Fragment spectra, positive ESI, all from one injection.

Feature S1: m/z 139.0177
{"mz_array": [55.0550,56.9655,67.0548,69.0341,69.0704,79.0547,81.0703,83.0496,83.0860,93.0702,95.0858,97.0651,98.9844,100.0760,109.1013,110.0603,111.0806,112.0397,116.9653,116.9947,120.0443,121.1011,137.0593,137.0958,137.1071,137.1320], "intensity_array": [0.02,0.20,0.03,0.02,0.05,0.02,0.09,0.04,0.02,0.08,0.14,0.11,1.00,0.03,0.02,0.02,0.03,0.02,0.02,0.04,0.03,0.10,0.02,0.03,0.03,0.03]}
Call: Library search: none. No confident formula. Retention time: 734 s.

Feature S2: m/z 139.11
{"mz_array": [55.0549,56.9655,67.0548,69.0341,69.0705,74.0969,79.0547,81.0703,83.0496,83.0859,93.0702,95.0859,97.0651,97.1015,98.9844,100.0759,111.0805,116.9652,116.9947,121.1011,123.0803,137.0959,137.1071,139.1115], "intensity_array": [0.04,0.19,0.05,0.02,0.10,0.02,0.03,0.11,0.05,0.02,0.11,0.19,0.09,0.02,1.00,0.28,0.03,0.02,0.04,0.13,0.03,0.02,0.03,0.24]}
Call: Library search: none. No confident formula. Low-mass fragments fit 121.1011 C9H13+, 95.0859 C7H11+, 93.0702 C7H9+, 81.0703 C6H9+, 69.0705 C5H9+, 67.0548 C5H7+. Retention time: 736 s.

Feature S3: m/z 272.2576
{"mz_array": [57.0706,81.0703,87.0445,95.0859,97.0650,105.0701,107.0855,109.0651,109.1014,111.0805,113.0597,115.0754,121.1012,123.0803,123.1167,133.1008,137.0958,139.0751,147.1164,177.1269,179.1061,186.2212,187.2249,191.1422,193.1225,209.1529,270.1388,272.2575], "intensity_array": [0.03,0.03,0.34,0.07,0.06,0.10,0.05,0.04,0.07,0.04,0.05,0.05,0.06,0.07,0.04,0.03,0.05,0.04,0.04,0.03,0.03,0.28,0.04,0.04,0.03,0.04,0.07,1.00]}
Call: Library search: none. No confident formula. Low-mass fragments fit 115.0754 C6H11O2+, 87.0445 C4H7O2+, 57.0706 C4H9+. Retention time: 734 s.

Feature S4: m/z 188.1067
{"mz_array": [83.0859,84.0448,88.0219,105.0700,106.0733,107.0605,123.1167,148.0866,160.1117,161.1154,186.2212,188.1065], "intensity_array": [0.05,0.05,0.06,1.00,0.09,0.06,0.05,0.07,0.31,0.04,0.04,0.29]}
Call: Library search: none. No confident formula. Low-mass fragments fit 148.0866 C8H10N3+, 123.1167 C9H15+, 105.0700 C8H9+. Retention time: 735 s.

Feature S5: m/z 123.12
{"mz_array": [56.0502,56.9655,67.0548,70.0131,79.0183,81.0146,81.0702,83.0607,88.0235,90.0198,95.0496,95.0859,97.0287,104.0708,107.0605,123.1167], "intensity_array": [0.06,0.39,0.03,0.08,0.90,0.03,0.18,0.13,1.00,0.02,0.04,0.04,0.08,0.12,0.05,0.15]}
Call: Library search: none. No confident formula. Retention time: 728 s.

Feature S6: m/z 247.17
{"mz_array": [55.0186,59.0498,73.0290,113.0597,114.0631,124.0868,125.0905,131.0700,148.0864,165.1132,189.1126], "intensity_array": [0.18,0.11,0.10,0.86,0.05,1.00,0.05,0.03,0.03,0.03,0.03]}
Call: The ion at 124.0868 would be the monomer if this is a proton-bound dimer. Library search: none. No confident formula. Low-mass fragments fit 113.0597 C6H9O2+, 73.0290 C3H5O2+, 59.0498 C3H7O+, 55.0186 C3H3O+. Retention time: 733 s.

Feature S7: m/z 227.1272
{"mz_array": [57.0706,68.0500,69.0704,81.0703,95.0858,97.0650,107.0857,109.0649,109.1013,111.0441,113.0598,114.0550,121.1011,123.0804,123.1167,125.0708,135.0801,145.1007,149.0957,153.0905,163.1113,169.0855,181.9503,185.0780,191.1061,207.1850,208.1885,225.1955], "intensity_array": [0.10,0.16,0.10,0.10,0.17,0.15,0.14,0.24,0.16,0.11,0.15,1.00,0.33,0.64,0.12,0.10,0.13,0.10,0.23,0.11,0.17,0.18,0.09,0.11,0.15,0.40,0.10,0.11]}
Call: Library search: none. No confident formula. Low-mass fragments fit 123.1167 C9H15+, 121.1011 C9H13+, 113.0598 C6H9O2+, 111.0441 C6H7O2+, 109.1013 C8H13+, 109.0649 C7H9O+, 107.0857 C8H11+, 97.0650 C6H9O+, 95.0858 C7H11+, 81.0703 C6H9+, 69.0704 C5H9+, 68.0500 C4H6N+, 57.0706 C4H9+. Retention time: 735 s.

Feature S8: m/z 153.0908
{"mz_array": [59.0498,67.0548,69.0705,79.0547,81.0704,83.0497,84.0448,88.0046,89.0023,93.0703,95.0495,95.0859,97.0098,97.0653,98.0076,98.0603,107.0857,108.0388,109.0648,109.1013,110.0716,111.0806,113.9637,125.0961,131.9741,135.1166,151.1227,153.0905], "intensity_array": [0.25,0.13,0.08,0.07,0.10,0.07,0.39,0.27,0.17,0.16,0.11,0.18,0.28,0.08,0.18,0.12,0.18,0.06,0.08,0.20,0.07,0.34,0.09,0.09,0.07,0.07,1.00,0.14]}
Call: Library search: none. No confident formula. Low-mass fragments fit 125.0961 C8H13O+, 111.0806 C7H11O+, 110.0716 C5H8N3+, 109.1013 C8H13+, 107.0857 C8H11+, 98.0603 C5H8NO+, 97.0653 C6H9O+, 95.0859 C7H11+, 95.0495 C6H7O+, 93.0703 C7H9+, 84.0448 C4H6NO+, 83.0497 C5H7O+, 81.0704 C6H9+, 79.0547 C6H7+, 69.0705 C5H9+, 67.0548 C5H7+, 59.0498 C3H7O+. Possible markers: 84.0448 (glutamate or glutamine fragment). Retention time: 731 s.

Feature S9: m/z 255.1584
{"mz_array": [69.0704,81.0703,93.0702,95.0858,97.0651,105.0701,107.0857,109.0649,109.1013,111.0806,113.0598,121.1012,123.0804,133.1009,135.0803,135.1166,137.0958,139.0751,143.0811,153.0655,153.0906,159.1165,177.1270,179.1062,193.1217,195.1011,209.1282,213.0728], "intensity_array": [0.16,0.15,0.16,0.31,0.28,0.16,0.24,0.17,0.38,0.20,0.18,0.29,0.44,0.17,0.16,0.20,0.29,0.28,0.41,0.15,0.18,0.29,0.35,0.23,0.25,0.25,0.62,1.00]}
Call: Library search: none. No confident formula. Low-mass fragments fit 135.1166 C10H15+, 133.1009 C10H13+, 121.1012 C9H13+, 113.0598 C6H9O2+, 111.0806 C7H11O+, 109.1013 C8H13+, 109.0649 C7H9O+, 107.0857 C8H11+, 105.0701 C8H9+, 97.0651 C6H9O+, 95.0858 C7H11+, 93.0702 C7H9+, 81.0703 C6H9+, 69.0704 C5H9+. Retention time: 732 s.

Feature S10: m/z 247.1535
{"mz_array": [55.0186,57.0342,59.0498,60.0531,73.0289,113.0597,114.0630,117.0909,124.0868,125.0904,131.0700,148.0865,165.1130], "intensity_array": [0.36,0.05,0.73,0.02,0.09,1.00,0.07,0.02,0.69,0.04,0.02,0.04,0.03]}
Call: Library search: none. No confident formula. Low-mass fragments fit 124.0868 C6H10N3+, 113.0597 C6H9O2+, 73.0289 C3H5O2+, 59.0498 C3H7O+, 55.0186 C3H3O+. Retention time: 737 s.

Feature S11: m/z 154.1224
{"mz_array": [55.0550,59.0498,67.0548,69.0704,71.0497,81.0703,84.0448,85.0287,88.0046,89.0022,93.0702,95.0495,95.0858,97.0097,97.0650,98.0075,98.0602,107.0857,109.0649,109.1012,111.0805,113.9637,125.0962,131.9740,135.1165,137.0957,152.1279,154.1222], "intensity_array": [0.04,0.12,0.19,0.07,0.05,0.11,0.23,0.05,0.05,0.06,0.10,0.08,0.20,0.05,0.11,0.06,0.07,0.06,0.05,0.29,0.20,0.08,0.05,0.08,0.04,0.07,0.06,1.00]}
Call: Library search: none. No confident formula. Low-mass fragments fit 125.0962 C8H13O+, 111.0805 C7H11O+, 109.1012 C8H13+, 109.0649 C7H9O+, 107.0857 C8H11+, 98.0602 C5H8NO+, 97.0650 C6H9O+, 95.0858 C7H11+, 95.0495 C6H7O+, 93.0702 C7H9+, 84.0448 C4H6NO+, 81.0703 C6H9+, 71.0497 C4H7O+, 69.0704 C5H9+, 67.0548 C5H7+, 59.0498 C3H7O+, 55.0550 C4H7+. Possible markers: 84.0448 (glutamate or glutamine fragment). Retention time: 732 s.

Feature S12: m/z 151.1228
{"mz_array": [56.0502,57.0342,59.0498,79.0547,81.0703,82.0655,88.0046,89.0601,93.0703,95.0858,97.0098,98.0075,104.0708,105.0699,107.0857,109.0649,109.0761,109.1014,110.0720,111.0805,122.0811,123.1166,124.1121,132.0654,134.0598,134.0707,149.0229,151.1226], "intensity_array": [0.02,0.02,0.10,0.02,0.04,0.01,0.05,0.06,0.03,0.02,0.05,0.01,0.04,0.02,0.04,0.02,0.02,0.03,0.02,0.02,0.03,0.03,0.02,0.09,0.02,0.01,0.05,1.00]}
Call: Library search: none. No confident formula. Low-mass fragments fit 124.1121 C8H14N+, 123.1166 C9H15+, 109.1014 C8H13+, 109.0761 C6H9N2+, 107.0857 C8H11+, 105.0699 C8H9+, 95.0858 C7H11+, 93.0703 C7H9+, 82.0655 C5H8N+, 81.0703 C6H9+, 79.0547 C6H7+, 56.0502 C3H6N+. Retention time: 734 s.

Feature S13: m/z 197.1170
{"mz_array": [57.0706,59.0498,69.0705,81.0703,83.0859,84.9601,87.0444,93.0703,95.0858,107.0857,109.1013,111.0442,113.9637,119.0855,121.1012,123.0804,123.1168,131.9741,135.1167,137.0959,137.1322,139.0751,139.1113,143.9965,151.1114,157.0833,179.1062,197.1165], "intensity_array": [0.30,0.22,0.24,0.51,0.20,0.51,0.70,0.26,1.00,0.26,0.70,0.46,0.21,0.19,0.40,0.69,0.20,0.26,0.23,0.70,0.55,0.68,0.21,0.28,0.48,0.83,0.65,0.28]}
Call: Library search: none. No confident formula. Low-mass fragments fit 137.1322 C10H17+, 135.1167 C10H15+, 123.1168 C9H15+, 121.1012 C9H13+, 119.0855 C9H11+, 111.0442 C6H7O2+, 109.1013 C8H13+, 107.0857 C8H11+, 95.0858 C7H11+, 93.0703 C7H9+, 87.0444 C4H7O2+, 83.0859 C6H11+, 81.0703 C6H9+, 69.0705 C5H9+, 59.0498 C3H7O+, 57.0706 C4H9+. Retention time: 734 s.

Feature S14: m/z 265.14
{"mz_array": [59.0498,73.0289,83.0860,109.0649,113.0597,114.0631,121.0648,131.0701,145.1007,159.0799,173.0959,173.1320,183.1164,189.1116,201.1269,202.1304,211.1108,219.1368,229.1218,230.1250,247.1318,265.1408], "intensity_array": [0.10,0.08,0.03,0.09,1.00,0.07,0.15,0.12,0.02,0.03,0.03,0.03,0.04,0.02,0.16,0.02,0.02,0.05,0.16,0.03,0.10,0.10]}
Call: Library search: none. No confident formula. Low-mass fragments fit 113.0597 C6H9O2+, 109.0649 C7H9O+, 73.0289 C3H5O2+, 59.0498 C3H7O+. Retention time: 730 s.

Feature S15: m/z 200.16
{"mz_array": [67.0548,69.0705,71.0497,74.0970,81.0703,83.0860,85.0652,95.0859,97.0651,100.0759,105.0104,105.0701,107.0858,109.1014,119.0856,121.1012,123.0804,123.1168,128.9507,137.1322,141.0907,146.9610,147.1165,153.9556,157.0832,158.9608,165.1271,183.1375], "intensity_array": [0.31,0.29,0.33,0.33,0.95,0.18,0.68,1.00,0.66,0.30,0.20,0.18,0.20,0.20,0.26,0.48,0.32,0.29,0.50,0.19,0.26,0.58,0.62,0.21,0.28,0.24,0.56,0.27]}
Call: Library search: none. No confident formula. Retention time: 732 s.

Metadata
Source: Nostoc punctiforme
Mass spectrometer: Q Exactive
Preparation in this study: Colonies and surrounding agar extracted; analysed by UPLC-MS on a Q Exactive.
Study design: Nostoc punctiforme wild type and a pks2 knockout mutant were grown on nitrogen-replete (BG11) and nitrogen-free (BG110) agar. Colonies and surrounding agar were extracted to compare metabolite profiles between mutant and wild type.
Run details: strain: ATCC 29133 (PCC 73102); genotype: wild type; extract: colony and surrounding agar; medium: BG110 agar (no nitrogen)
Dataset: Nostoc punctiforme ATCC 29133
